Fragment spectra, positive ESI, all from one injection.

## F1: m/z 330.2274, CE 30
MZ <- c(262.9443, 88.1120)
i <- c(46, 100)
label <- c(NA, "C5H14N+")
Call: Ion formula C17H32NO5+; adduct and structure open. A better scan would help confirm this. The spectrum may be mixed. RT = 306 s.
Structure candidates for C17H28O5 [M+NH4]+, most likely first: Arteether, CCOC1OC2OC3(C)CCC4C(C)CCC(C1C)C24OO3 (23%); other (77%)

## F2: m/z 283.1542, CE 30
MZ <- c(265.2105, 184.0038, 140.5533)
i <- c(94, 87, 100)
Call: Ion formula probably C15H23O5+. A better scan would help confirm this. Much of the strong signal is not assigned to this ion. The spectrum may be mixed. RT = 306 s

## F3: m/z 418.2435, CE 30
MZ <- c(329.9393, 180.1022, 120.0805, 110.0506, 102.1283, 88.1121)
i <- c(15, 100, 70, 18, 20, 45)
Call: Fragments with one fitting formula: 120.0805 C8H10N+, 88.1121 C5H14N+. Formula: undetermined. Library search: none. The spectrum may be mixed. RT = 306 s

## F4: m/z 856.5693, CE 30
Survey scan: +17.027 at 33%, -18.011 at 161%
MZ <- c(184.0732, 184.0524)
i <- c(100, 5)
label <- c("C5H15NO4P+", NA)
Call: Ion formula probably C46H83NO11P+. RT = 308 s

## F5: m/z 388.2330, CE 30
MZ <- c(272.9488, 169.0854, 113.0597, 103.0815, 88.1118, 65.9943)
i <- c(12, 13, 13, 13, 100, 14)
label <- c(NA, "C9H13O3+", "C6H9O2+", NA, "C5H14N+", NA)
Call: Ion formula probably C19H34NO7+. A better scan would help confirm this. The spectrum may be mixed. RT = 307 s

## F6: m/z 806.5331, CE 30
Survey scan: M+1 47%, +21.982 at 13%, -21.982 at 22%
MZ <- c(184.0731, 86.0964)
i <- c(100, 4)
label <- c("C5H15NO4P+", "C5H12N+")
Call: Ion formula probably C45H77NO9P+. RT = 307 s

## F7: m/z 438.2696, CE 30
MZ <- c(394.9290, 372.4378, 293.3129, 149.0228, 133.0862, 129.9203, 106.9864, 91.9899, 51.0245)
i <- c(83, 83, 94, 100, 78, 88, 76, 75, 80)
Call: Ion formula probably C20H40NO9+. Another ion of the same compound would help confirm this. Much of the strong signal is not assigned to this ion. The spectrum may be mixed. RT = 306 s

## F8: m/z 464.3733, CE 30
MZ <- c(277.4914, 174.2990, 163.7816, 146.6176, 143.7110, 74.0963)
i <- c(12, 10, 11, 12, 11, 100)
label <- c(NA, NA, NA, NA, NA, "C4H12N+")
Call: Ion formula C28H50NO4+; adduct and structure open. A better scan would help confirm this. The spectrum may be mixed. RT = 306 s

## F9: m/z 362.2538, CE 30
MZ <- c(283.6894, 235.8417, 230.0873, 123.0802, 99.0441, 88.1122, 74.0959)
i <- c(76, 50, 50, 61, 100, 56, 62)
label <- c(NA, NA, NA, "C8H11O+", "C5H7O2+", "C5H14N+", "C4H12N+")
Call: Ion formula probably C18H36NO6+. A better scan would help confirm this. The spectrum may be mixed. RT = 308 s

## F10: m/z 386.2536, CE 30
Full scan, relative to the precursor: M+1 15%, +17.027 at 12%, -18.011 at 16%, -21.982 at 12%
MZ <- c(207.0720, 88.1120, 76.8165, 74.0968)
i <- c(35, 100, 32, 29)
label <- c(NA, "C5H14N+", NA, "C4H12N+")
Call: Ion formula probably C20H36NO6+. A better scan would help confirm this. RT = 307 s

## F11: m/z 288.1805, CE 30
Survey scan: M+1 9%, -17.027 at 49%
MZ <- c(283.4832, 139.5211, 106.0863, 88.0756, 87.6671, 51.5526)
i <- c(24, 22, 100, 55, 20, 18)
label <- c(NA, NA, "C4H12NO2+", "C4H10NO+", NA, NA)
Call: Ion formula C14H26NO5+; adduct and structure open. RT = 307 s

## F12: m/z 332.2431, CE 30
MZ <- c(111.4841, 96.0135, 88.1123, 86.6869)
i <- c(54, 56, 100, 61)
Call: Ion formula probably C17H34NO5+. A better scan would help confirm this. Much of the strong signal is not assigned to this ion. The spectrum may be mixed. RT = 307 s

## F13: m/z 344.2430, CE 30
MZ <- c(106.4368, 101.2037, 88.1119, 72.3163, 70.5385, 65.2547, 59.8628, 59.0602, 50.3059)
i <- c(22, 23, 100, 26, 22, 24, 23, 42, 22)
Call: Ion formula probably C18H34NO5+. A better scan would help confirm this. Much of the strong signal is not assigned to this ion. The spectrum may be mixed. RT = 306 s

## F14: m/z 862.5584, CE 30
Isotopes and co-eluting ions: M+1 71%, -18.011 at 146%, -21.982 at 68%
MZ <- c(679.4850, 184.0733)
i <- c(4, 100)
label <- c("C43H68O4P+", "C5H15NO4P+")
Call: Ion C48H81NO10P+, likely [M+H]+ of C48H80NO10P; structure open. Likely class: Glycerophospholipids. RT = 307 s

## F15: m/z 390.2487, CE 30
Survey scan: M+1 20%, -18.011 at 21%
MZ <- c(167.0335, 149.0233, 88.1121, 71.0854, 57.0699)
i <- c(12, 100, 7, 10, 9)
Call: Fragments with one fitting formula: 88.1121 C5H14N+, 71.0854 C5H11+, 57.0699 C4H9+. Formula: undetermined. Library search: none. RT = 306 s

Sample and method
Species: Caenorhabditis elegans
Instrument: Thermo Orbitrap ID-X Tribrid
Sample metadata: method: positive mode lipidomics, C18; material: whole worms (day 1 adults); medium: NGM plates with OP50, 51 mM NaCl; time: day 1 adult; genotype: osm-8(dr170) mutant; chromatography: Reversed phase; Thermo Accucore Vanquish C18+ UHPLC (100 x 2.1mm, 1.5um)
Project: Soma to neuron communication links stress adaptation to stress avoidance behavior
